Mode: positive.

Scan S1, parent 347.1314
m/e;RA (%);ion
185.0781;9.5;C7H14NaO4+
301.1251;26.1;C12H22NaO7+ (loss of CH2O2)
347.1310;100.0;precursor
Identity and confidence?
Best ion formula, uncertain: C13H24NaO9+. A better scan would help confirm this. Retention 303 s.

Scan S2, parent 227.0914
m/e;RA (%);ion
95.0485;6.2;C6H7O+
140.0463;45.8;C7H8O3+•
167.0690;5.1;C9H11O3+ (loss of C2H4O2)
171.0644;23.5;C8H11O4+ (loss of C3H4O)
181.0490;100.0;C9H9O4+ (loss of C2H6O)
217.9133;5.0;
Which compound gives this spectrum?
Tentatively COc1cc(C(=O)CCO)cc(OC)c1O or a related isomer (C11H14O5, [M+H]+). Retention 321 s.
Ranked candidates for C11H14O5 [M+H]+: 0.30 COc1cc(C(=O)CCO)cc(OC)c1O; 0.04 3-hydroxy-1-(3-hydroxy-4,5-dimethoxyphenyl)propan-1-one, COc1cc(C(=O)CCO)cc(O)c1OC; 0.66 something else

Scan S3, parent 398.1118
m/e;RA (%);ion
97.0278;100.0;C5H5O2+
115.0382;12.7;C5H7O3+
128.9994;10.8;C5H5O2S+
158.0400;6.0;
173.0262;18.4;C7H9O3S+
201.0213;49.9;C8H9O4S+
Best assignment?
Best ion formula, uncertain: C14H24NO10S+. Retention 321 s.

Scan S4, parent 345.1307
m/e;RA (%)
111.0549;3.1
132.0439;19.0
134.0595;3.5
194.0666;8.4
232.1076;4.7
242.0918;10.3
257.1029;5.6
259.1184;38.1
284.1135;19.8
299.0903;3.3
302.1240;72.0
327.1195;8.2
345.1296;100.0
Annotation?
Reads as calcium adduct ion (CaC11H26N2O6Na+). Retention 327 s.

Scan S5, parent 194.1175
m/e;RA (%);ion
107.0486;22.5;C7H7O+ (loss of C4H9NO)
111.8257;5.7;
120.5148;4.9;
135.0435;100.0;C8H7O2+ (loss of C3H9N)
148.4985;7.2;
148.5097;7.5;
148.5203;9.7;
166.5551;5.1;
173.5031;11.7;
173.5189;9.9;
176.1175;15.2;
Identity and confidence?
Ion formula C11H16NO2+; adduct and structure open. Retention 329 s.

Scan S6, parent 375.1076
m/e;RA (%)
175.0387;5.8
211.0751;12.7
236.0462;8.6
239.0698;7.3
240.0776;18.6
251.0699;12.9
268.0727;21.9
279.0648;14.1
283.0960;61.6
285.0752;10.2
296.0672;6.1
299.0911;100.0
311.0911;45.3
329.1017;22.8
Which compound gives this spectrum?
Likely formula C19H18O8 ([M+H]+, ion C19H19O8+). Retention 331 s.

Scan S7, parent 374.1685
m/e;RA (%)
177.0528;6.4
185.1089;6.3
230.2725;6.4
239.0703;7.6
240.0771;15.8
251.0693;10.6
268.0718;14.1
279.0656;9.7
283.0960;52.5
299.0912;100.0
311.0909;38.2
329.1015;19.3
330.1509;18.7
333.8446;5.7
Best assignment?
Ion formula C17H25N3NaO5+; adduct and structure open. This ion alone may not settle the call. Retention 333 s.

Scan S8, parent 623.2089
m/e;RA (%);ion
146.0596;11.2;C9H8NO+
188.0703;100.0;C11H10NO2+
205.0971;9.3;C11H13N2O2+
What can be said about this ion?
Best ion formula, uncertain: C28H35N2O14+. This ion alone may not settle the call. Retention 339 s.

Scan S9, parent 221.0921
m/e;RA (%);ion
130.0647;48.4;C9H8N+ (loss of C2H5NO3)
132.0440;49.1;C8H6NO+ (loss of C3H7NO2)
157.0757;33.3;C10H9N2+ (loss of CH2O2 + H2O)
158.0597;100.0;C10H8NO+ (loss of CH5NO2)
175.0863;22.7;C10H11N2O+ (loss of CH2O2)
What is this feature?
[M+H]+ of C11H12N2O3; best candidate, uncertain: Oxindolylalanine, NC(CC1C(=O)Nc2ccccc21)C(=O)O. Retention 340 s.
Ranked candidates for C11H12N2O3 [M+H]+: 0.57 Oxindolylalanine, NC(CC1C(=O)Nc2ccccc21)C(=O)O; 0.06 O=C(O)C1CC2c3ccccc3NOC2N1; 0.05 O=C(O)C1CC2(O)c3ccccc3NC2N1; 0.32 something else

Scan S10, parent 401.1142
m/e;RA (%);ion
99.0547;8.9;C4H7N2O+
103.0208;7.5;C4H7OS+
132.0469;6.1;C5H10NOS+
142.0856;15.5;C7H12NO2+
159.0579;56.9;C6H11N2OS+
174.0573;7.5;C7H12NO2S+
175.0528;18.9;C6H11N2O2S+
183.0417;5.7;
184.0963;24.6;C9H14NO3+
201.0680;18.4;C8H13N2O2S+
243.1149;9.4;C11H19N2O2S+
261.1262;16.5;C11H21N2O3S+
303.0976;6.4;C13H20O6P+ (loss of H6N2O2S)
303.1368;100.0;C13H23N2O4S+ (loss of H3PO4)
What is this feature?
[M+H]+ of C13H25N2O8PS; best candidate, uncertain: S-acetylphosphopantotheine, CC(=O)SCCNC(=O)CCNC(=O)C(O)C(C)(C)COP(=O)(O)O. Class: Carboxylic acids and derivatives. Retention 344 s.
Ranked candidates for C13H25N2O8PS [M+H]+: 0.69 S-acetylphosphopantotheine, CC(=O)SCCNC(=O)CCNC(=O)C(O)C(C)(C)COP(=O)(O)O; 0.31 something else

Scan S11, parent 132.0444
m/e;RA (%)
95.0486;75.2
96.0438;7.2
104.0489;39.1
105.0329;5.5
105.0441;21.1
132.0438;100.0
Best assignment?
Best ion formula, uncertain: C8H6NO+. Possibly formed in the source. Retention 349 s.

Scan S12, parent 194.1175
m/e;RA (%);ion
84.5368;4.4;
107.0484;20.1;C7H7O+ (loss of C4H9NO)
135.0434;100.0;C8H7O2+ (loss of C3H9N)
148.5179;9.5;
168.6387;5.6;
173.5072;13.5;
176.1180;9.8;
What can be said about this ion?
Ion formula C11H16NO2+; adduct and structure open. Retention 350 s.

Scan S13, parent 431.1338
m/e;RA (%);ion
269.0802;100.0;C16H13O4+
340.8022;4.7;
417.3588;5.5;
Annotation?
Best ion formula, uncertain: C22H23O9+. Retention 350 s.

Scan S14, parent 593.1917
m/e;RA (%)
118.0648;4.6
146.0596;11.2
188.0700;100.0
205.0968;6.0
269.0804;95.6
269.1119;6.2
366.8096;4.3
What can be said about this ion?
Tentative formulas, best first: C26H33N4O10S+ (score 0.09, explains 89%). Retention 352 s.

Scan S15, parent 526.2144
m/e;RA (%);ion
127.0389;12.2;C6H7O3+
136.0611;52.4;C5H6N5+
185.0812;10.1;C10H9N4+
202.1079;39.0;C10H12N5+
220.1188;100.0;C10H14N5O+
280.7752;5.8;
377.9434;5.1;
What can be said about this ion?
Likely formula C22H31N5O10 ([M+H]+, ion C22H32N5O10+). Retention 355 s.

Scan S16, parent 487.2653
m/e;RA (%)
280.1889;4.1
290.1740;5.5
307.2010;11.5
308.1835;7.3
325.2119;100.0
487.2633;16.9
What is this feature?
Best ion formula, uncertain: C23H39N2O9+. Retention 357 s.

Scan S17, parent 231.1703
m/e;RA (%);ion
185.1645;100.0;C10H21N2O+ (loss of CH2O2)
231.1703;30.2;precursor
Annotation?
Likely formula C11H22N2O3 ([M+H]+, ion C11H23N2O3+). Class: Carboxylic acids and derivatives. Retention 359 s.

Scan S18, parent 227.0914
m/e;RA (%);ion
95.0490;4.4;C6H7O+
110.0360;4.2;
123.0437;4.7;C7H7O2+
140.0462;40.2;C7H8O3+•
171.0644;20.9;C8H11O4+ (loss of C3H4O)
179.0698;7.1;C10H11O3+ (loss of CH4O2)
181.0490;100.0;C9H9O4+ (loss of C2H6O)
181.0853;4.5;C10H13O3+ (loss of CH2O2)
Annotation?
Tentatively COc1cc(C(=O)CCO)cc(OC)c1O or a related isomer (C11H14O5, [M+H]+). Retention 374 s.
Ranked candidates for C11H14O5 [M+H]+: 0.31 COc1cc(C(=O)CCO)cc(OC)c1O; 0.04 3-hydroxy-1-(3-hydroxy-4,5-dimethoxyphenyl)propan-1-one, COc1cc(C(=O)CCO)cc(O)c1OC; 0.65 something else

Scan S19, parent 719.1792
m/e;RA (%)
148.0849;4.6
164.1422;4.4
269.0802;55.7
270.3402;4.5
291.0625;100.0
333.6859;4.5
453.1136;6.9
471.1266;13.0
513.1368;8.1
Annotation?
Best ion formula, uncertain: C31H36NaO18+. This ion alone may not settle the call. Retention 375 s.

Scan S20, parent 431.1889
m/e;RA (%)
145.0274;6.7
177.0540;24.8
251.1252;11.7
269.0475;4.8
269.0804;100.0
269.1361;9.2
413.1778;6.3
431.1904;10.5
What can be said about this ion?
Best ion formula, uncertain: C18H32NaO10+. Much of the strong signal is not assigned to this ion. Retention 384 s.

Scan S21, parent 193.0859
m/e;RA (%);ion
92.8685;5.3;
106.0726;8.1;
107.0485;23.4;C7H7O+ (loss of C4H6O2)
135.0434;100.0;C8H7O2+ (loss of C3H6O)
187.1768;5.4;
What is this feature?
Likely formula C11H12O3 ([M+H]+, ion C11H13O3+). Retention 389 s.
Ranked candidates for C11H12O3 [M+H]+: 0.37 Piperonyl acetone, CC(=O)CCc1ccc2c(c1)OCO2; 0.07 Helional, CC(C=O)Cc1ccc2c(c1)OCO2; 0.56 something else

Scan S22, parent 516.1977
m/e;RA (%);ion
150.0542;29.3;C8H8NO2+
152.0698;30.2;C8H10NO2+
163.0858;25.0;C9H11N2O+
207.0757;22.4;C10H11N2O3+
249.1017;25.2;C16H13N2O+
263.1173;36.7;C17H15N2O+
275.1173;100.0;C18H15N2O+
281.1281;65.7;C17H17N2O2+
292.1441;61.6;C20H20O2+•
310.1548;29.4;C20H22O3+•
314.1227;26.5;C14H20NO7+
343.1496;26.7;
387.1399;43.1;C19H21N3O6+•
443.1814;41.9;
What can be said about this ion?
Likely formula C25H29N3O9 ([M+H]+, ion C25H30N3O9+). Retention 399 s.
Ranked candidates for C25H29N3O9 [M+H]+: 0.21 Cc1ncc(COC2OC(CO)C(O)C(O)C2O)c(C2NC(C(=O)O)Cc3c2[nH]c2ccccc32)c1O (in silico); 0.79 something else

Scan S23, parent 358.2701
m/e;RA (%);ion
96.0800;6.8;C6H10N+
114.0906;54.1;C6H12NO+ (piece *C(=O)CCCCCN)
132.1012;11.1;C6H14NO2+ (piece *NCCCCCC(=O)O)
209.1642;18.7;C12H21N2O+
227.1748;41.4;C12H23N2O2+ (piece *C(=O)CCCCCNC(=O)CCCCCN)
228.1589;100.0;C12H22NO3+ (piece *CCCCCC(=O)NCCCCCC(=O)O)
245.1855;42.9;C12H25N2O3+ (piece *NCCCCCC(=O)NCCCCCC(=O)O)
322.2496;7.2;
340.2595;19.1;
341.2431;23.9;
358.2702;12.8;precursor
Identity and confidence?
Likely 6-[6-(6-aminohexanoylamino)hexanoylamino]hexanoic acid, NCCCCCC(=O)NCCCCCC(=O)NCCCCCC(=O)O (C18H35N3O4, [M+H]+). Retention 400 s.
Ranked candidates for C18H35N3O4 [M+H]+: 0.71 6-[6-(6-aminohexanoylamino)hexanoylamino]hexanoic acid, NCCCCCC(=O)NCCCCCC(=O)NCCCCCC(=O)O; 0.29 something else

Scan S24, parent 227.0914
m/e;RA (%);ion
95.0487;4.1;C6H7O+
140.0464;42.6;C7H8O3+•
171.0649;20.6;C8H11O4+ (loss of C3H4O)
181.0492;100.0;C9H9O4+ (loss of C2H6O)
What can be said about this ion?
Tentatively COc1cc(C(=O)CCO)cc(OC)c1O or a related isomer (C11H14O5, [M+H]+). Class: Organooxygen compounds. Retention 420 s.
Ranked candidates for C11H14O5 [M+H]+: 0.33 COc1cc(C(=O)CCO)cc(OC)c1O; 0.04 3-hydroxy-1-(3-hydroxy-4,5-dimethoxyphenyl)propan-1-one, COc1cc(C(=O)CCO)cc(O)c1OC; 0.63 something else

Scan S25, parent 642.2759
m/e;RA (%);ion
93.0328;6.9;C6H5O+
121.0641;13.4;C8H9O+
137.0598;9.1;C8H9O2+
147.0439;6.5;C9H7O2+
149.0592;39.2;C9H9O2+
151.0756;12.0;C9H11O2+
153.0906;16.7;C9H13O2+
161.0595;7.0;C10H9O2+
177.0543;39.8;C10H9O3+
179.0704;11.7;C10H11O3+
181.0852;48.9;C10H13O3+
209.0600;8.4;
209.0802;100.0;C11H13O4+
224.1135;13.8;
Annotation?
Likely formula C30H40O14 ([M+NH4]+, ion C30H44NO14+). Retention 420 s.

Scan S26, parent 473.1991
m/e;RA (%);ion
102.9788;2.6;C4NaO2+
104.8585;2.5;
179.0333;5.0;C9H7O4+
209.7629;2.5;
273.0932;9.9;C10H18NaO7+
292.3498;2.2;
311.1452;13.7;C14H24NaO6+
422.1825;3.2;
429.2080;10.8;C19H34NaO9+ (loss of CO2)
473.1982;100.0;precursor
What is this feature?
Likely formula C20H34O11 ([M+Na]+, ion C20H34NaO11+). Retention 428 s.

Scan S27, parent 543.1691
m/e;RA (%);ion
271.9641;5.0;C5H4O13+•
411.1245;16.6;C17H24NaO10+
421.8864;5.1;
543.1683;100.0;precursor
Identity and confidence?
Best ion formula, uncertain: C22H32NaO14+. Retention 430 s.

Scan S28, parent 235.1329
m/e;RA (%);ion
105.0693;20.5;C8H9+
117.0692;16.8;C9H9+
119.0846;15.0;C9H11+
129.0690;15.8;C10H9+
131.0849;16.1;C10H11+
142.0770;22.3;C11H10+•
143.0849;37.0;C11H11+ (loss of C3H8O3)
145.1006;100.0;C11H13+ (loss of C3H6O3)
147.1160;14.6;C11H15+ (loss of C3H4O3)
156.0926;26.1;C12H12+•
157.1006;49.6;C12H13+ (loss of C2H6O3)
159.1162;22.4;C12H15+ (loss of C2H4O3)
171.1158;25.4;C13H15+ (loss of CH2O2 + H2O)
187.1109;20.2;C13H15O+ (loss of CH4O2)
Best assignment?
Likely formula C14H18O3 ([M+H]+, ion C14H19O3+). Retention 432 s.
Ranked candidates for C14H18O3 [M+H]+: 0.07 Pterosin G, Cc1cc2c(c(C)c1CCO)C(=O)C(CO)C2; 0.04 CC1=CC2CC(C)(C)C(O)C2C2=C1COC2=O; 0.89 something else

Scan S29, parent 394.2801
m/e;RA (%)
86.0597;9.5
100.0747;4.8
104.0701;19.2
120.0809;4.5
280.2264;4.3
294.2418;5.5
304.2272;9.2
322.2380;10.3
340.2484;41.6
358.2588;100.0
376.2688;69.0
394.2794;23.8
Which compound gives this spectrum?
Likely formula C19H39NO7 ([M+H]+, ion C19H40NO7+). Retention 434 s.

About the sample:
Source: Sorghum bicolor
Acquired on: Orbitrap Fusion
Method: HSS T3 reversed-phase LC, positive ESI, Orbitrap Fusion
Material: root
Strain: accession PI56
Dataset: Sorghum Root Metabolomics
